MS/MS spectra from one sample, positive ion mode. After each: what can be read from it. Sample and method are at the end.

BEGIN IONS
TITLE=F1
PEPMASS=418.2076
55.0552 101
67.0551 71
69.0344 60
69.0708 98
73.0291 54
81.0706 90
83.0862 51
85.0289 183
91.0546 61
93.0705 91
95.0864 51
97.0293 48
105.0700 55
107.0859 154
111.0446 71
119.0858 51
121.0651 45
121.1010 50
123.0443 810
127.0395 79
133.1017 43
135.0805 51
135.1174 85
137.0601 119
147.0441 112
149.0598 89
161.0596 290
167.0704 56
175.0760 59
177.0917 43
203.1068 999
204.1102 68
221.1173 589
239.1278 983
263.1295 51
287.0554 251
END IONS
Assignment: Likely formula C19H28O9 ([M+NH4]+, ion C19H32NO9+). Confidence 0.77. CE 27.5.
Fragment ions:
  m/z 55.0552 C4H7+
  m/z 67.0551 C5H7+
  m/z 69.0344 C4H5O+
  m/z 69.0708 C5H9+
  m/z 73.0291 C3H5O2+
  m/z 81.0706 C6H9+
  m/z 83.0862 C6H11+
  m/z 85.0289 C4H5O2+
  m/z 91.0546 C7H7+
  m/z 93.0705 C7H9+
  m/z 95.0864 C7H11+
  m/z 97.0293 C5H5O2+
  m/z 105.0700 C8H9+
  m/z 107.0859 C8H11+
  m/z 111.0446 C6H7O2+
  m/z 119.0858 C9H11+
  m/z 121.0651 C8H9O+
  m/z 121.1010 C9H13+
  m/z 123.0443 C7H7O2+
  m/z 127.0395 C6H7O3+
  m/z 133.1017 C10H13+
  m/z 135.0805 C9H11O+
  m/z 135.1174 C10H15+
  m/z 137.0601 C8H9O2+
  m/z 147.0441 C9H7O2+
  m/z 149.0598 C9H9O2+
  m/z 161.0596 C10H9O2+
  m/z 167.0704 C9H11O3+
  m/z 175.0760 C11H11O2+
  m/z 177.0917 C11H13O2+
  m/z 203.1068 C13H15O2+
  m/z 221.1173 C13H17O3+ (C6H15NO6 lost)
  m/z 239.1278 C13H19O4+ (C6H13NO5 lost)

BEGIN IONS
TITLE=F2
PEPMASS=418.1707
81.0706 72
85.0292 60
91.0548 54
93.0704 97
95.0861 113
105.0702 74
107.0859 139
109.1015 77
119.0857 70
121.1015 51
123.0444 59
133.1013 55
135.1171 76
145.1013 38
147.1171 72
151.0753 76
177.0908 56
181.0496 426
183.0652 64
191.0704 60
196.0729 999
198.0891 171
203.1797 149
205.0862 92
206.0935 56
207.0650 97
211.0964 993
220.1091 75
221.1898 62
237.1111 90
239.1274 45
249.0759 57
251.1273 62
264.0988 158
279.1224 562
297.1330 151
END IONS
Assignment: Best ion formula, uncertain: C18H28NO10+. Confidence 0.60. CE 27.5.
Fragment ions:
  m/z 81.0706 C6H9+
  m/z 85.0292 C4H5O2+
  m/z 91.0548 C7H7+
  m/z 93.0704 C7H9+
  m/z 95.0861 C7H11+
  m/z 105.0702 C8H9+
  m/z 107.0859 C8H11+
  m/z 109.1015 C8H13+
  m/z 119.0857 C9H11+
  m/z 121.1015 C9H13+
  m/z 123.0444 C7H7O2+
  m/z 133.1013 C10H13+
  m/z 135.1171 C10H15+
  m/z 147.1171 C11H15+
  m/z 151.0753 C9H11O2+
  m/z 177.0908 C11H13O2+
  m/z 181.0496 C9H9O4+
  m/z 183.0652 C9H11O4+
  m/z 191.0704 C11H11O3+
  m/z 196.0729 C10H12O4+•
  m/z 198.0891 C10H14O4+•
  m/z 203.1797 C15H23+
  m/z 205.0862 C12H13O3+
  m/z 207.0650 C11H11O4+
  m/z 211.0964 C11H15O4+
  m/z 221.1898 C15H25O+ (C3H3NO9 lost)
  m/z 239.1274 C13H19O4+ (C5H9NO6 lost)
  m/z 251.1273 C14H19O4+ (C4H9NO6 lost)
  m/z 264.0988 C14H16O5+•
  m/z 279.1224 C15H19O5+ (C3H9NO5 lost)
  m/z 297.1330 C15H21O6+ (C3H7NO4 lost)

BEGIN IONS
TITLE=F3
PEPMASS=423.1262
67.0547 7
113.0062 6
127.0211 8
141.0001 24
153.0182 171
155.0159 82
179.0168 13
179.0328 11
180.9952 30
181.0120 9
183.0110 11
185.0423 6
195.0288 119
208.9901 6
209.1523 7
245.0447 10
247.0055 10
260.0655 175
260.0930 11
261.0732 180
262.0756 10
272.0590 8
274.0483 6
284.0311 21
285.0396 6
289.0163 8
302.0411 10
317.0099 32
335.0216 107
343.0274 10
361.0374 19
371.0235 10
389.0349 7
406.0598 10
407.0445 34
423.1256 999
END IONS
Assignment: Likely formula C18H24O10 ([M+Na]+, ion C18H24NaO10+). Confidence 0.82. CE 27.5.
Fragment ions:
  m/z 153.0182 C7H5O4+
  m/z 179.0168 C3H8NaO7+
  m/z 180.9952 C2H6NaO8+
  m/z 195.0288 C9H7O5+
  m/z 247.0055 C6H8NaO9+ (C12H16O lost)
  m/z 260.0655 C12H13NaO5+•
  m/z 261.0732 C12H14NaO5+ (C6H10O5 lost)
  m/z 289.0163 C8H10NaO10+ (C10H14 lost)
  m/z 423.1256 C18H24NaO10+ (precursor)

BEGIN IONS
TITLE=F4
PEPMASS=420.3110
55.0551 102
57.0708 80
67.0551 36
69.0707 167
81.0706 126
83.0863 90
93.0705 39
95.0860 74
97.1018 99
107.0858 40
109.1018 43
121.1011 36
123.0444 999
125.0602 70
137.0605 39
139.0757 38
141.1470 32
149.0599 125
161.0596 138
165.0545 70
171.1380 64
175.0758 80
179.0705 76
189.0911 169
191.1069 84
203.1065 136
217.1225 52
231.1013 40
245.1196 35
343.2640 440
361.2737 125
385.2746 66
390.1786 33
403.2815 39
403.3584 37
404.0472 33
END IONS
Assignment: [M+NH4]+ of C25H38O4; a weak lead is [3-acetyloxy-5-[(Z)-pentadec-8-enyl]phenyl] acetate, CCCCCCC=CCCCCCCCc1cc(OC(C)=O)cc(OC(C)=O)c1 or something close to it. Confidence 0.60. CE 27.5.
Fragment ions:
  m/z 55.0551 C4H7+
  m/z 57.0708 C4H9+
  m/z 69.0707 C5H9+
  m/z 81.0706 C6H9+
  m/z 83.0863 C6H11+
  m/z 95.0860 C7H11+
  m/z 97.1018 C7H13+
  m/z 107.0858 C8H11+
  m/z 109.1018 C8H13+
  m/z 123.0444 C7H7O2+
  m/z 125.0602 C7H9O2+
  m/z 149.0599 C9H9O2+
  m/z 161.0596 C10H9O2+
  m/z 165.0545 C9H9O3+
  m/z 171.1380 C10H19O2+
  m/z 175.0758 C11H11O2+
  m/z 179.0705 C10H11O3+
  m/z 189.0911 C12H13O2+
  m/z 191.1069 C12H15O2+
  m/z 203.1065 C13H15O2+
  m/z 217.1225 C14H17O2+
  m/z 231.1013 C14H15O3+ (C11H27NO lost)
  m/z 343.2640 C23H35O2+ (C2H7NO2 lost)
  m/z 361.2737 C23H37O3+ (C2H5NO lost)
  m/z 385.2746 C25H37O3+ (H2O + NH3 lost)
Structure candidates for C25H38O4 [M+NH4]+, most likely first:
  [3-acetyloxy-5-[(Z)-pentadec-8-enyl]phenyl] acetate, CCCCCCC=CCCCCCCCc1cc(OC(C)=O)cc(OC(C)=O)c1: 60%
  ardisiphenol C, CCCCCC=CCC=CCCCCCCCc1cc(O)cc(O)c1OC(C)=O: 3%
  not listed: 37%

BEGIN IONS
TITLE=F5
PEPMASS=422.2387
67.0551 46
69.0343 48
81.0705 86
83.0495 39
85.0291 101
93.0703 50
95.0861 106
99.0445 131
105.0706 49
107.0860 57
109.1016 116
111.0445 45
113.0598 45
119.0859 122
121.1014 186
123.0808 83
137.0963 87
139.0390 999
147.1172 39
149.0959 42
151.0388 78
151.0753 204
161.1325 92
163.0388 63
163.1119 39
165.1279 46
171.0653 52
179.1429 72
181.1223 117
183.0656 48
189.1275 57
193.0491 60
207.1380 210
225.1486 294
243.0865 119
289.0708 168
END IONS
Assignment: Likely formula C19H32O9 ([M+NH4]+, ion C19H36NO9+). Confidence 0.71. CE 27.5.
Fragment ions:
  m/z 67.0551 C5H7+
  m/z 69.0343 C4H5O+
  m/z 81.0705 C6H9+
  m/z 85.0291 C4H5O2+
  m/z 93.0703 C7H9+
  m/z 95.0861 C7H11+
  m/z 99.0445 C5H7O2+
  m/z 105.0706 C8H9+
  m/z 107.0860 C8H11+
  m/z 109.1016 C8H13+
  m/z 111.0445 C6H7O2+
  m/z 113.0598 C6H9O2+
  m/z 119.0859 C9H11+
  m/z 121.1014 C9H13+
  m/z 123.0808 C8H11O+
  m/z 137.0963 C9H13O+
  m/z 139.0390 C7H7O3+
  m/z 149.0959 C10H13O+
  m/z 151.0388 C8H7O3+
  m/z 151.0753 C9H11O2+
  m/z 161.1325 C12H17+
  m/z 163.0388 C9H7O3+
  m/z 165.1279 C11H17O+
  m/z 171.0653 C8H11O4+
  m/z 179.1429 C12H19O+
  m/z 181.1223 C11H17O2+
  m/z 183.0656 C9H11O4+
  m/z 189.1275 C13H17O+
  m/z 193.0491 C10H9O4+
  m/z 207.1380 C13H19O2+
  m/z 225.1486 C13H21O3+ (C6H15NO6 lost)

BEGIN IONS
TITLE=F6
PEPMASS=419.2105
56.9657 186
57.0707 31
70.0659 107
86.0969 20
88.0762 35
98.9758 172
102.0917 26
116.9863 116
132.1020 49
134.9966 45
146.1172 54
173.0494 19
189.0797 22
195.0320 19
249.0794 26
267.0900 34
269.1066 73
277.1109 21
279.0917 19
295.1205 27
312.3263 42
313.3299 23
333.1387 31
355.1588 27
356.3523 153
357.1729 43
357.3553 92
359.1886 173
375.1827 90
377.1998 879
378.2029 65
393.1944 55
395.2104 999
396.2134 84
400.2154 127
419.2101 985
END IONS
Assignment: Losses from the precursor: C2H2O to 377.1998, C2H4O2 to 359.1886. Fragments with one fitting formula: 146.1172 C7H16NO2+. CE 27.5.

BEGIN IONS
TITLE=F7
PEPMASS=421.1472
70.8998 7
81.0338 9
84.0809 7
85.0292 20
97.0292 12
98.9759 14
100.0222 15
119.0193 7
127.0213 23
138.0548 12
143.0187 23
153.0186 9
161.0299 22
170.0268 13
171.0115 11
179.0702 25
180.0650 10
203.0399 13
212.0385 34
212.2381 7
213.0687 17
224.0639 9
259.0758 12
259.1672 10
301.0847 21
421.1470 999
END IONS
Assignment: Fragments with one fitting formula: 138.0548 C7H8NO2+, 84.0809 C5H10N+, 81.0338 C5H5O+. CE 27.5.

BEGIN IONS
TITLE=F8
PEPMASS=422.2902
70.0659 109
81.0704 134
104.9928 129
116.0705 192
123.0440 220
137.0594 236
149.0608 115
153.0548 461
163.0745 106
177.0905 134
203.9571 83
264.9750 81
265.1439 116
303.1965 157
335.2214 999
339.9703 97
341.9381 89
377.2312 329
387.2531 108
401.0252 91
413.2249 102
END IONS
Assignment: Best ion formula, uncertain: C24H40NO5+. Confidence 0.86. CE 27.5.
Fragment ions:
  m/z 81.0704 C6H9+
  m/z 123.0440 C7H7O2+
  m/z 137.0594 C8H9O2+
  m/z 153.0548 C8H9O3+
  m/z 163.0745 C10H11O2+
  m/z 177.0905 C11H13O2+
  m/z 265.1439 C15H21O4+ (C9H19NO lost)
  m/z 303.1965 C19H27O3+ (C5H13NO2 lost)
  m/z 335.2214 C20H31O4+ (C4H9NO lost)
  m/z 377.2312 C22H33O5+ (C2H7N lost)
  m/z 387.2531 C24H35O4+ (H2O + NH3 lost)

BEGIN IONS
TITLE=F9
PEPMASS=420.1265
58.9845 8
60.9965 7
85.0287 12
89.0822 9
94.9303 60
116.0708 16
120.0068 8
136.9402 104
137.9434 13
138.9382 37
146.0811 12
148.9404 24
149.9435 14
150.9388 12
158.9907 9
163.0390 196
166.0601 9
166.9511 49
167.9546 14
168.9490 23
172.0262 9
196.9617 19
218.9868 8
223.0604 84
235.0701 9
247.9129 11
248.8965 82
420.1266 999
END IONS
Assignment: Fragments with one fitting formula: 146.0811 C6H12NO3+, 116.0708 C5H10NO2+, 85.0287 C4H5O2+. CE 27.5.

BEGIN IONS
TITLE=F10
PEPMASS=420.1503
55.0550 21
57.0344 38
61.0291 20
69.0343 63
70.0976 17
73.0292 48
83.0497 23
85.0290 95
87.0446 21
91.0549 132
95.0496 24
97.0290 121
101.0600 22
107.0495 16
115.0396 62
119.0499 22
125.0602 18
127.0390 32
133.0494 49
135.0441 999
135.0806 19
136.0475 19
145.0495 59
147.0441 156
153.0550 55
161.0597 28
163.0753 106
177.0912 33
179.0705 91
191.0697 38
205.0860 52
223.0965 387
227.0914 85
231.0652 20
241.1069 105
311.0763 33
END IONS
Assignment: Best ion formula, uncertain: C17H26NO11+. Confidence 0.63. CE 27.5.
Fragment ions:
  m/z 69.0343 C4H5O+
  m/z 73.0292 C3H5O2+
  m/z 85.0290 C4H5O2+
  m/z 91.0549 C7H7+
  m/z 97.0290 C5H5O2+
  m/z 115.0396 C5H7O3+
  m/z 133.0494 C5H9O4+
  m/z 135.0441 C8H7O2+
  m/z 145.0495 C6H9O4+
  m/z 147.0441 C9H7O2+
  m/z 153.0550 C8H9O3+
  m/z 163.0753 C10H11O2+
  m/z 179.0705 C10H11O3+
  m/z 205.0860 C12H13O3+
  m/z 223.0965 C12H15O4+ (C5H11NO7 lost)
  m/z 227.0914 C11H15O5+ (C6H11NO6 lost)
  m/z 241.1069 C12H17O5+ (C5H9NO6 lost)

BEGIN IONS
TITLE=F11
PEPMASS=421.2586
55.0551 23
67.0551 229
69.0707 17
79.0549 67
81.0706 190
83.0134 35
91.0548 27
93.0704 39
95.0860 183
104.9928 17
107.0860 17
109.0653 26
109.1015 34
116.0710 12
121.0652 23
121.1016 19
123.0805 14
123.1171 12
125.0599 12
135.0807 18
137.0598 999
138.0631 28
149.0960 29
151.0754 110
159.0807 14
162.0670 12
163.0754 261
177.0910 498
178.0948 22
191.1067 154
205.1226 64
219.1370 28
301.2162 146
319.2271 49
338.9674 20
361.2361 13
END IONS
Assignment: Likely formula C24H36O6 ([M+H]+, ion C24H37O6+). Confidence 0.84. CE 27.5.
Fragment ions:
  m/z 67.0551 C5H7+
  m/z 79.0549 C6H7+
  m/z 81.0706 C6H9+
  m/z 95.0860 C7H11+
  m/z 137.0598 C8H9O2+
  m/z 151.0754 C9H11O2+
  m/z 163.0754 C10H11O2+
  m/z 177.0910 C11H13O2+
  m/z 191.1067 C12H15O2+
  m/z 205.1226 C13H17O2+
  m/z 301.2162 C20H29O2+ (C4H8O4 lost)
  m/z 319.2271 C20H31O3+ (C4H6O3 lost)

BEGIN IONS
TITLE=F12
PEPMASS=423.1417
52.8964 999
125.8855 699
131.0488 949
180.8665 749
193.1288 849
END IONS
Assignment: Best ion formula, uncertain: C22H24NaO7+. CE 27.5.

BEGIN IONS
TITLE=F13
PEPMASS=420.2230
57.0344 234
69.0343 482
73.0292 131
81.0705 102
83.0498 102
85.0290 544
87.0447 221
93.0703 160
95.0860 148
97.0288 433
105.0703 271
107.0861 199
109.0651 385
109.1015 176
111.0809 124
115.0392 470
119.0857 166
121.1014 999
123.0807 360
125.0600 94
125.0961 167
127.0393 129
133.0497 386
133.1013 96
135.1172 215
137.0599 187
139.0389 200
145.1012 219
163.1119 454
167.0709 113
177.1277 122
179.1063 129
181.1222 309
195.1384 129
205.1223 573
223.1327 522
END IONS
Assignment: Likely formula C19H30O9 ([M+NH4]+, ion C19H34NO9+). Confidence 0.79. CE 27.5.
Fragment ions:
  m/z 57.0344 C3H5O+
  m/z 69.0343 C4H5O+
  m/z 73.0292 C3H5O2+
  m/z 81.0705 C6H9+
  m/z 83.0498 C5H7O+
  m/z 85.0290 C4H5O2+
  m/z 87.0447 C4H7O2+
  m/z 93.0703 C7H9+
  m/z 95.0860 C7H11+
  m/z 97.0288 C5H5O2+
  m/z 105.0703 C8H9+
  m/z 107.0861 C8H11+
  m/z 109.0651 C7H9O+
  m/z 109.1015 C8H13+
  m/z 111.0809 C7H11O+
  m/z 115.0392 C5H7O3+
  m/z 119.0857 C9H11+
  m/z 121.1014 C9H13+
  m/z 123.0807 C8H11O+
  m/z 125.0600 C7H9O2+
  m/z 125.0961 C8H13O+
  m/z 127.0393 C6H7O3+
  m/z 133.0497 C5H9O4+
  m/z 133.1013 C10H13+
  m/z 135.1172 C10H15+
  m/z 137.0599 C8H9O2+
  m/z 139.0389 C7H7O3+
  m/z 145.1012 C11H13+
  m/z 163.1119 C11H15O+
  m/z 167.0709 C9H11O3+
  m/z 177.1277 C12H17O+
  m/z 179.1063 C11H15O2+
  m/z 181.1222 C11H17O2+
  m/z 195.1384 C12H19O2+
  m/z 205.1223 C13H17O2+
  m/z 223.1327 C13H19O3+ (C6H15NO6 lost)

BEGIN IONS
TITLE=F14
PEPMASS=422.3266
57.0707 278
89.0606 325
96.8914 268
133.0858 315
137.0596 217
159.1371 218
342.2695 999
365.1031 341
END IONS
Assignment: Best ion formula, uncertain: C25H44NO4+. Some main peaks are unassigned, so the spectrum may be mixed. CE 27.5.

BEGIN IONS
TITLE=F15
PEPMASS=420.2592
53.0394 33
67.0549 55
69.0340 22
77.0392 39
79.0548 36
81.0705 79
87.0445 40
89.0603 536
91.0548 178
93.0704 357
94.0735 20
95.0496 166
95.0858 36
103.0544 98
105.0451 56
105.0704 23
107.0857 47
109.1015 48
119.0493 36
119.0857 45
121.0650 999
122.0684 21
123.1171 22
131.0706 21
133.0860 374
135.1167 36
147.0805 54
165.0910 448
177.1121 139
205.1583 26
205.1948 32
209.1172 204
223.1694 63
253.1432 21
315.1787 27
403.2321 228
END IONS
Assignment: Likely OCCOCCOCCOCCOCCOCCOCCOc1ccccc1 (C20H34O8, [M+NH4]+). Likely class: Phenol ethers. Confidence 0.77. CE 27.5.
Fragment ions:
  m/z 67.0549 C5H7+
  m/z 81.0705 C6H9+
  m/z 87.0445 C4H7O2+
  m/z 89.0603 C4H9O2+ (*CCOCCO)
  m/z 91.0548 C7H7+
  m/z 93.0704 C7H9+
  m/z 95.0496 C6H7O+ (*Oc1ccccc1)
  m/z 103.0544 C8H7+
  m/z 107.0857 C8H11+
  m/z 109.1015 C8H13+
  m/z 119.0857 C9H11+
  m/z 121.0650 C8H9O+ (*CCOc1ccccc1)
  m/z 133.0860 C6H13O3+ (*CCOCCOCCO)
  m/z 147.0805 C10H11O+
  m/z 165.0910 C10H13O2+ (*CCOCCOc1ccccc1)
  m/z 177.1121 C8H17O4+ (*CCOCCOCCOCCO)
  m/z 209.1172 C12H17O3+ (*CCOCCOCCOc1ccccc1)
  m/z 223.1694 C14H23O2+ (C6H15NO6 lost)
  m/z 403.2321 C20H35O8+ (NH3 lost)
Structure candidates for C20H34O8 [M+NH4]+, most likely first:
  OCCOCCOCCOCCOCCOCCOCCOc1ccccc1: 77%
  not listed: 23%

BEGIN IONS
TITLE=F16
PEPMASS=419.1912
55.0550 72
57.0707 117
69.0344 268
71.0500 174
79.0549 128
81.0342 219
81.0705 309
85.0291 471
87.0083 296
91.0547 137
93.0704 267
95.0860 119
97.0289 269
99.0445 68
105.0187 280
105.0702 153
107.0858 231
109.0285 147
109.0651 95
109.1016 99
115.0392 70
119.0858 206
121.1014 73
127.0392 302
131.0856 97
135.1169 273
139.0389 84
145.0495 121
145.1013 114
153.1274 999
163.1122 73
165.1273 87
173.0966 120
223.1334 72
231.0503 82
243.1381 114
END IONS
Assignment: Likely formula C19H30O10 ([M+H]+, ion C19H31O10+). Confidence 0.86. CE 27.5.
Fragment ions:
  m/z 55.0550 C4H7+
  m/z 57.0707 C4H9+
  m/z 69.0344 C4H5O+
  m/z 71.0500 C4H7O+
  m/z 79.0549 C6H7+
  m/z 81.0342 C5H5O+
  m/z 81.0705 C6H9+
  m/z 85.0291 C4H5O2+
  m/z 87.0083 C3H3O3+
  m/z 91.0547 C7H7+
  m/z 93.0704 C7H9+
  m/z 95.0860 C7H11+
  m/z 97.0289 C5H5O2+
  m/z 99.0445 C5H7O2+
  m/z 105.0187 C3H5O4+
  m/z 105.0702 C8H9+
  m/z 107.0858 C8H11+
  m/z 109.0285 C6H5O2+
  m/z 109.0651 C7H9O+
  m/z 109.1016 C8H13+
  m/z 115.0392 C5H7O3+
  m/z 119.0858 C9H11+
  m/z 121.1014 C9H13+
  m/z 127.0392 C6H7O3+
  m/z 131.0856 C10H11+
  m/z 135.1169 C10H15+
  m/z 139.0389 C7H7O3+
  m/z 145.0495 C6H9O4+
  m/z 145.1013 C11H13+
  m/z 153.1274 C10H17O+
  m/z 163.1122 C11H15O+
  m/z 165.1273 C11H17O+
  m/z 173.0966 C12H13O+
  m/z 223.1334 C13H19O3+ (C6H12O7 lost)
  m/z 231.0503 C9H11O7+ (C10H20O3 lost)
  m/z 243.1381 C16H19O2+ (C3H12O8 lost)

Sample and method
Species named by the depositors: Ardisia japonica
Mass spectrometer: Q Exactive
Dataset: Reference metabolome of Ardisia japonica, several tissues, redundant spectra removed
